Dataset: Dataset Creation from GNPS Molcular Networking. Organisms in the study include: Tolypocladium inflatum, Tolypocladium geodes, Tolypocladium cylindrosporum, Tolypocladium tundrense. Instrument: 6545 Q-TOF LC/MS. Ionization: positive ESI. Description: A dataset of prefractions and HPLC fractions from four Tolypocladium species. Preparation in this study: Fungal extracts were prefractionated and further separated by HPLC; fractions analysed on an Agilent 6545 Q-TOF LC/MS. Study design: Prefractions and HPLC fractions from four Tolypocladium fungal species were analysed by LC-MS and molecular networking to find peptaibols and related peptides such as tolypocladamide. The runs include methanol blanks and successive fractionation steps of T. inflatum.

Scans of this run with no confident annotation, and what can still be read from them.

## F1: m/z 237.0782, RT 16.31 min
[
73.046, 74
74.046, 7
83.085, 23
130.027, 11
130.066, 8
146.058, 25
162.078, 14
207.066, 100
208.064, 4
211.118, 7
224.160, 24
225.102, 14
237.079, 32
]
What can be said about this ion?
Small ions: 130.066 C9H8N+, 83.085 C6H11+. Ranked ion formulas (unconfirmed): C10H10FN4O2+ (63% of fragment height). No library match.

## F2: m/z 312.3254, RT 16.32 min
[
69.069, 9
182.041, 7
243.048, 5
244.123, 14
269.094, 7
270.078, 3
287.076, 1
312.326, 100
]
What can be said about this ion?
The ion is C20H42NO+. A better scan would help confirm this.

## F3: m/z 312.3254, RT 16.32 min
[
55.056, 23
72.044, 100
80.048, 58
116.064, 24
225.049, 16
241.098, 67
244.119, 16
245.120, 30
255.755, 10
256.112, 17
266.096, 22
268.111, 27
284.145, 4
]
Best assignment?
Tentative composition C20H42NO+. Much of the strong signal is not assigned to this ion.

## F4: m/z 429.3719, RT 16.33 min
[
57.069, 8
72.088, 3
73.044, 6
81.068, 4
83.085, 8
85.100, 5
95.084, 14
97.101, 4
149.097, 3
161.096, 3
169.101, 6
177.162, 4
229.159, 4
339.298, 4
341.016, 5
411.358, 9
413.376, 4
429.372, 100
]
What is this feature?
Tentative composition C29H49O2+.

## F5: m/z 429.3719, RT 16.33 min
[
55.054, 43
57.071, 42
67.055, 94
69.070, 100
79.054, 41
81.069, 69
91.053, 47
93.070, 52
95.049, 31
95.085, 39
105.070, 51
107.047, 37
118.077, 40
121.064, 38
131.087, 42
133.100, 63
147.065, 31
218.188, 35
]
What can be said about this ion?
Tentative composition C29H49O2+. Estimated probability 0.83.
Assigned peaks: m/z 121.064 C8H9O+ | m/z 118.077 C9H10+• | m/z 105.070 C8H9+ | m/z 95.085 C7H11+ | m/z 95.049 C6H7O+ | m/z 93.070 C7H9+ | m/z 81.069 C6H9+ | m/z 79.054 C6H7+ | m/z 69.070 C5H9+ | m/z 67.055 C5H7+ | m/z 57.071 C4H9+ | m/z 55.054 C4H7+

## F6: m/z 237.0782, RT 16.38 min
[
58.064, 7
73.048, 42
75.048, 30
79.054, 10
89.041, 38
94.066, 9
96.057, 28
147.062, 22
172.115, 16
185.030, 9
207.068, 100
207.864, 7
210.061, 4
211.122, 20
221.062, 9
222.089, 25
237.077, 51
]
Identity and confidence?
Neutral losses: CH2O to 207.068. Small ions: 79.054 C6H7+, 58.064 C3H8N+. No formula scored well. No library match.

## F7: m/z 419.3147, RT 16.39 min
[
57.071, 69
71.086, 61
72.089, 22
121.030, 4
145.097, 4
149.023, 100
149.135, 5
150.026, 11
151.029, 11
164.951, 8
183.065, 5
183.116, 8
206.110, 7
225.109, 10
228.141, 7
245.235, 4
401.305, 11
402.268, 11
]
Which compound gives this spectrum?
Tentatively Diisononyl phthalate, CC(C)CCCCCCOC(=O)c1ccccc1C(=O)OCCCCCCC(C)C or a related isomer (C26H42O4, [M+H]+). Likely class: Benzene and substituted derivatives. A better scan would help confirm this. Estimated probability 0.65.
Assigned peaks: m/z 401.305 C26H41O3+ loss of H2O | m/z 183.116 C14H15+ | m/z 183.065 C9H11O4+ | m/z 149.023 C8H5O3+ | m/z 71.086 C5H11+
Possible structures for C26H42O4 [M+H]+ (probability): 0.34 Diisononyl phthalate, CC(C)CCCCCCOC(=O)c1ccccc1C(=O)OCCCCCCC(C)C | 0.08 Bis(3,5,5-trimethylhexyl) phthalate, CC(CCOC(=O)c1ccccc1C(=O)OCCC(C)CC(C)(C)C)CC(C)(C)C | 0.06 CC(C)CCCCCCCOC(=O)c1ccccc1C(=O)OCCCCCC(C)C | 0.03 Dinonyl phthalate, CCCCCCCCCOC(=O)c1ccccc1C(=O)OCCCCCCCCC | 0.03 bis(2,6-dimethylheptyl) benzene-1,2-dicarboxylate, CC(C)CCCC(C)COC(=O)c1ccccc1C(=O)OCC(C)CCCC(C)C | 0.46 not listed

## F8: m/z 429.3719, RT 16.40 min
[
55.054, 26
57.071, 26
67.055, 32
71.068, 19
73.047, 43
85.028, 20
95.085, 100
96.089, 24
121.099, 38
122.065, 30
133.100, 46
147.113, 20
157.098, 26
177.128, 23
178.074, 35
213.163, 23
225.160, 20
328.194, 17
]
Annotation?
The ion is C29H49O2+.

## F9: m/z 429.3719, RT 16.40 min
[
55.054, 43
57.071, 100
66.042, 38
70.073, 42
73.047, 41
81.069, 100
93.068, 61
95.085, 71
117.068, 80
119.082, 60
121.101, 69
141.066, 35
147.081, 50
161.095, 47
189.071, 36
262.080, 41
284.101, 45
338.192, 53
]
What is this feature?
Tentative composition C29H49O2+. Much of the strong signal is not assigned to this ion.

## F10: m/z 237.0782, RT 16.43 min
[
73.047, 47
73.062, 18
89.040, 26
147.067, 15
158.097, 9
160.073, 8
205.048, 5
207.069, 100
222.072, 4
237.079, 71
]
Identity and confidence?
Likely magnesium adduct ion: MgC9H15N3OS+. Estimated probability 0.54.

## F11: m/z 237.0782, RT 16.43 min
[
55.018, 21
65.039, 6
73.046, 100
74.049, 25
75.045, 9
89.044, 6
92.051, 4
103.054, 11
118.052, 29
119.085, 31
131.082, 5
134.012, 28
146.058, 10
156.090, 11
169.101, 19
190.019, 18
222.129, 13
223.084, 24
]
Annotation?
Small ions: 119.085 C9H11+, 103.054 C8H7+, 75.045 C3H7O2+, 65.039 C5H5+, 55.018 C3H3O+. No formula scored well. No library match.

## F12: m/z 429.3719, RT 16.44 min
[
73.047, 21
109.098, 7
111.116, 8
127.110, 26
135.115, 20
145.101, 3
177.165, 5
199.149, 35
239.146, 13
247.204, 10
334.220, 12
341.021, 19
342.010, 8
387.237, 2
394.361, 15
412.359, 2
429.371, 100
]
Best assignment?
The ion is C29H49O2+. A better scan would help confirm this.

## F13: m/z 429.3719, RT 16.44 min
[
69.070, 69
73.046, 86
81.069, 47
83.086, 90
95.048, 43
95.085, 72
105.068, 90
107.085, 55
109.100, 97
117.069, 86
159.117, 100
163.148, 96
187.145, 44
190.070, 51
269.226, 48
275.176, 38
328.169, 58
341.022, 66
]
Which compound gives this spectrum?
The ion is C29H49O2+.

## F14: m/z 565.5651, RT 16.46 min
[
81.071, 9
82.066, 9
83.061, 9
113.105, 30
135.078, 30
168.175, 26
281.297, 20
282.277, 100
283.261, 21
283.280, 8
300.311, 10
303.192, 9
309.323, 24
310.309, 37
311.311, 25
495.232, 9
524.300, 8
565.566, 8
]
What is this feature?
Tentative composition C36H73N2O2+. A better scan would help confirm this.

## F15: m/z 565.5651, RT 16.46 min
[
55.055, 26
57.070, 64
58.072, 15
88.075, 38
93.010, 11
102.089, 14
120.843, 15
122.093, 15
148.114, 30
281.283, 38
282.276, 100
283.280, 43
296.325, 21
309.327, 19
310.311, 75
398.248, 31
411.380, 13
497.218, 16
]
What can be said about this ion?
Tentative composition C36H73N2O2+. A better scan would help confirm this. Much of the strong signal is not assigned to this ion.

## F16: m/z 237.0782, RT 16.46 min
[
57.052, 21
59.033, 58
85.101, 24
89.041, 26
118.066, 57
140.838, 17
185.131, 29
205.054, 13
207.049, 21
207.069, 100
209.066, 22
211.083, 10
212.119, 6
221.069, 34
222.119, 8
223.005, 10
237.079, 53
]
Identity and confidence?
Small ions: 118.066 C8H8N+, 85.101 C6H13+. No formula scored well. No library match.

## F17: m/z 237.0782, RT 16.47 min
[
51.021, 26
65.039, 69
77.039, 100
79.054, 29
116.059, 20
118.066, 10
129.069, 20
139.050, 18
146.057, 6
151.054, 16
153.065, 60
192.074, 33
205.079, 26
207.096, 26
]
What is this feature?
Small ions: 129.069 C10H9+, 79.054 C6H7+, 77.039 C6H5+, 65.039 C5H5+. No formula scored well. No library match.

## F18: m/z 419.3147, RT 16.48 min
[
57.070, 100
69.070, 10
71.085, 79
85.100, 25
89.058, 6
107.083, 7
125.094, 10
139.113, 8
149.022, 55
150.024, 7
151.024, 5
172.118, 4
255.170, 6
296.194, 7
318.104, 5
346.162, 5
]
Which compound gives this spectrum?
Small ions: 139.113 C9H15O+, 71.085 C5H11+, 69.070 C5H9+, 57.070 C4H9+. No formula scored well. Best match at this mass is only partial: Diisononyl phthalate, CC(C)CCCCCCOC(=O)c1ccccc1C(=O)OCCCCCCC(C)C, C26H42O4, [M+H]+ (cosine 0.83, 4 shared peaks).

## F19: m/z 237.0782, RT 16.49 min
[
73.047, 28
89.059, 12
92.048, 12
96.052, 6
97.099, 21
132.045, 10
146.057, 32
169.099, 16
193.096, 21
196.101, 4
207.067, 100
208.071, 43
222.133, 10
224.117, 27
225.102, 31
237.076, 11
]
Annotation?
Neutral losses: CH2O to 207.067. Small ions: 89.059 C4H9O2+. No formula scored well. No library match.

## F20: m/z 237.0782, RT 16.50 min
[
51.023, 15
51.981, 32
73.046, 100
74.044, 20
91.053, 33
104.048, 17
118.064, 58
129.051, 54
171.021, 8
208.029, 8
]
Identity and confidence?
Small ions: 118.064 C8H8N+, 51.023 C4H3+. No formula scored well. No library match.

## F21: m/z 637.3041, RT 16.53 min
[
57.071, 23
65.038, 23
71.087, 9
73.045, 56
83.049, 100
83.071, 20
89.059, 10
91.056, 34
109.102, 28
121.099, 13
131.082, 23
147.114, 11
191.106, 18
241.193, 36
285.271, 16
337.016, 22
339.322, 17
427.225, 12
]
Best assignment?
Small ions: 109.102 C8H13+, 89.059 C4H9O2+, 65.038 C5H5+. No formula scored well. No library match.

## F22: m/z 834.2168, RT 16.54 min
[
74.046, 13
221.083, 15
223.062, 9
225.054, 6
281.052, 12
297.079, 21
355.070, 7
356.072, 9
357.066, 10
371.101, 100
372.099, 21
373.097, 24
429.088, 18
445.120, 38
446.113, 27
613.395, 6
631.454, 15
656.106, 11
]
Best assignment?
Reads as siloxane background ion. A better scan would help confirm this. Estimated probability 0.93.

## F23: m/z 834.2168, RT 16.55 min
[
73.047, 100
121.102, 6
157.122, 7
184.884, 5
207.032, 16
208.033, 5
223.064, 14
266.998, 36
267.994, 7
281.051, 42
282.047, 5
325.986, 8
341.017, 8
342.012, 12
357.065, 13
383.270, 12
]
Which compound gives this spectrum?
Reads as siloxane background ion. Estimated probability 0.95.

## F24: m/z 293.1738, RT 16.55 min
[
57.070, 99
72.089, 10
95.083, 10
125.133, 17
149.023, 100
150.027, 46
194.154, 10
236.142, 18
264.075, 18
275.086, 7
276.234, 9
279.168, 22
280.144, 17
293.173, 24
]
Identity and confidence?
Tentative composition C17H25O4+. Likely class: Benzene and substituted derivatives. Estimated probability 0.89.
Assigned peaks: m/z 293.173 C17H25O4+ precursor | m/z 236.142 C14H20O3+• | m/z 149.023 C8H5O3+ | m/z 125.133 C9H17+ | m/z 57.070 C4H9+
Possible structures for C17H24O4 [M+H]+ (probability): 0.12 monoisononyl phthalate, CC(C)CCCCCCOC(=O)c1ccccc1C(=O)O | 0.05 2-O-(2-ethylbutyl) 1-O-propyl benzene-1,2-dicarboxylate, CCCOC(=O)c1ccccc1C(=O)OCC(CC)CC | 0.83 not listed

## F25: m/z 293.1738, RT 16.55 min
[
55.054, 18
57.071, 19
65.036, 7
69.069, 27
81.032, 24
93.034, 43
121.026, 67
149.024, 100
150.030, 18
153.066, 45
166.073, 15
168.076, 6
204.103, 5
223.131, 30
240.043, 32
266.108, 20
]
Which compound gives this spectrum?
The ion is C17H25O4+.
